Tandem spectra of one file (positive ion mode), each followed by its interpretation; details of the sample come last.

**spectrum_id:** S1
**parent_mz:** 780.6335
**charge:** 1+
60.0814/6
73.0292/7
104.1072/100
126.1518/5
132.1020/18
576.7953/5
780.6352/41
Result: Ion C46H86NO8+, likely [M]+ of C46H86NO8; structure open. Class: Glycerolipids. Confidence 0.90. tR 7.1 min.
Assigned peaks: 60.0814 C3H10N+; 73.0292 C3H5O2+; 104.1072 C5H14NO+; 132.1020 C6H14NO2+; 780.6352 precursor

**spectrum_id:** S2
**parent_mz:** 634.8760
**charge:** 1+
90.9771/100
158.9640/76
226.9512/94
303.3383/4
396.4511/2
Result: Reads as inorganic or metal-containing ion. Confidence 0.80. tR 7.0 min.

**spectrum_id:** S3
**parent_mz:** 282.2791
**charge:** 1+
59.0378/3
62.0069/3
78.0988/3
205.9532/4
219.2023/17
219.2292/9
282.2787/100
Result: Tentative composition C18H36NO+. tR 7.0 min.

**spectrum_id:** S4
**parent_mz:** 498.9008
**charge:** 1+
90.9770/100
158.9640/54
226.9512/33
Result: Reads as salt cluster ion (C7H3O10F6Na6+). Confidence 0.96. tR 7.1 min.

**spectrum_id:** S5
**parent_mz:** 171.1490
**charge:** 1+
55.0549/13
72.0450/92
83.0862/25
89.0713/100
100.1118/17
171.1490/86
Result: Ion C9H19N2O+, likely [M+H]+ of C9H18N2O; structure open. Confidence 0.90. tR 7.1 min.
Assigned peaks: 55.0549 C4H7+; 72.0450 C3H6NO+; 83.0862 C6H11+; 89.0713 C3H9N2O+; 100.1118 C6H14N+; 171.1490 precursor
Chance of each structure for C9H18N2O [M+H]+: 3-Cyclohexyl-1,1-dimethylurea, CN(C)C(=O)NC1CCCCC1: 28%; other: 72%

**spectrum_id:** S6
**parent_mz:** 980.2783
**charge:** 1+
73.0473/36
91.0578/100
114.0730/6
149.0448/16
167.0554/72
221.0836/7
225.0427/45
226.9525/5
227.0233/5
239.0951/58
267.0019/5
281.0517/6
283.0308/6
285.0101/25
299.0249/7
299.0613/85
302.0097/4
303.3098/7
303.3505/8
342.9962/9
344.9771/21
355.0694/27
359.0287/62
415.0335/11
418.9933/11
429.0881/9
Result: Reads as siloxane background ion. Confidence 0.95. tR 7.0 min.

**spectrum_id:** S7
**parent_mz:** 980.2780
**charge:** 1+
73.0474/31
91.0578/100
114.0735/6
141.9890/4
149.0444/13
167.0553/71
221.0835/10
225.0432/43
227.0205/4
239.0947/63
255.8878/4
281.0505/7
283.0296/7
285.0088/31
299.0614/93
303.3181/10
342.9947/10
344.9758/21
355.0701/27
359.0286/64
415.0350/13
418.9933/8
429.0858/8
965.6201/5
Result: Reads as siloxane background ion. Confidence 0.95. tR 7.1 min.

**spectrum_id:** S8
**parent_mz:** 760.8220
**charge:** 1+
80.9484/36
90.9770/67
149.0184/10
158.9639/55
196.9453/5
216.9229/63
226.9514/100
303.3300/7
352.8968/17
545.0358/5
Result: Reads as salt cluster ion (C10H10O20ClNa12+). Confidence 0.74. tR 7.0 min.

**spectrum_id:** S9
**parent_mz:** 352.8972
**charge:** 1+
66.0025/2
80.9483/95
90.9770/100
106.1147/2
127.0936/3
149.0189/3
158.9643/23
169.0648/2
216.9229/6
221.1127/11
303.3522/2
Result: Reads as inorganic or metal-containing ion. Confidence 0.80. tR 7.1 min.

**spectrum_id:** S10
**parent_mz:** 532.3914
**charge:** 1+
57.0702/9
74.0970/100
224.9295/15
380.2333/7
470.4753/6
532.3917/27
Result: Small ions: 74.0970 C4H12N+, 57.0702 C4H9+. No confident formula. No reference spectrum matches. tR 7.0 min.

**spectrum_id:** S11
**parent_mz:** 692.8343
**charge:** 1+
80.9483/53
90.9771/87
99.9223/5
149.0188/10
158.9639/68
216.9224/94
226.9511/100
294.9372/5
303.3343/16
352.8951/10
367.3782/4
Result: Reads as inorganic or metal-containing ion. Confidence 0.80. tR 7.1 min.

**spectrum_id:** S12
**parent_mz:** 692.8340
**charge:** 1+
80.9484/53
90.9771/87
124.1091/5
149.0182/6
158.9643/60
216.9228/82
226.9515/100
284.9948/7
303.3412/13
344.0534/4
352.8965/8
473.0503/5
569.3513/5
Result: Reads as inorganic or metal-containing ion. Confidence 0.80. tR 7.0 min.

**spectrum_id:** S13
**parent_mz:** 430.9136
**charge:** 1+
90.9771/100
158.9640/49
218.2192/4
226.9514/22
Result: Reads as salt cluster ion (C6H6O12Na7+). Confidence 0.84. tR 7.0 min.

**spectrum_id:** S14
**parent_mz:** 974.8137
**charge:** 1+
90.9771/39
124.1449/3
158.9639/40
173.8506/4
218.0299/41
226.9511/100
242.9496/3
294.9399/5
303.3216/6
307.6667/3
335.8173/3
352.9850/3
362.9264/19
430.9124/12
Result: Reads as salt cluster ion (C14H10O24F6Na13+). Confidence 0.88. tR 7.0 min.

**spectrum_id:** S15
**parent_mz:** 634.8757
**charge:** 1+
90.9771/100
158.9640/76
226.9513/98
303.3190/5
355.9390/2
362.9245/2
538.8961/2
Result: Reads as inorganic or metal-containing ion. Confidence 0.80. tR 7.1 min.

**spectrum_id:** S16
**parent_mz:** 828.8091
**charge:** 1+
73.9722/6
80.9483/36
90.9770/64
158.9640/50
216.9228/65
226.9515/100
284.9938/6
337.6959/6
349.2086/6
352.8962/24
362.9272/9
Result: Reads as salt cluster ion (C11H11O22ClNa13+). Confidence 0.81. tR 7.1 min.

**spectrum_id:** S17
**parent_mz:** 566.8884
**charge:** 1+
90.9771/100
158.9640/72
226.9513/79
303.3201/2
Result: Reads as inorganic or metal-containing ion. Confidence 0.80. tR 7.1 min.

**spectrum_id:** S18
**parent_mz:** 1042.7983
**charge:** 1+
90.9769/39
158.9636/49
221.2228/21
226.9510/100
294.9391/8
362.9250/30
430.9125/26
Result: Reads as salt cluster ion (C15H11O26F6Na14+). Confidence 0.90. tR 7.0 min.

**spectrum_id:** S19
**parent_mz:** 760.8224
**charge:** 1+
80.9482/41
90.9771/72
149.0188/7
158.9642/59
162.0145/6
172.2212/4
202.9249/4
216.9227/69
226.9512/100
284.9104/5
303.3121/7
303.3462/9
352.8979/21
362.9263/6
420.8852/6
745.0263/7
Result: Reads as salt cluster ion (C10H10O20ClNa12+). Confidence 0.74. tR 7.1 min.

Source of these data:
Source: Escherichia coli
MS platform: Q Exactive HF
Preparation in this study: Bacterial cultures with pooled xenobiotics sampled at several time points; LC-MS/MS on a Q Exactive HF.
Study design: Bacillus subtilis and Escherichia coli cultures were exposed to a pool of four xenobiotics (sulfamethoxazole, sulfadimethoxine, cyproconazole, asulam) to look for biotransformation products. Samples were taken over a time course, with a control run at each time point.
Time: time point 2
Method: Q Exactive HF
Project: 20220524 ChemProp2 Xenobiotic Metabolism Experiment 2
Tags: cyproconazole, Asulam, sulfamethoxazole, sulfadimethoxine
MassIVE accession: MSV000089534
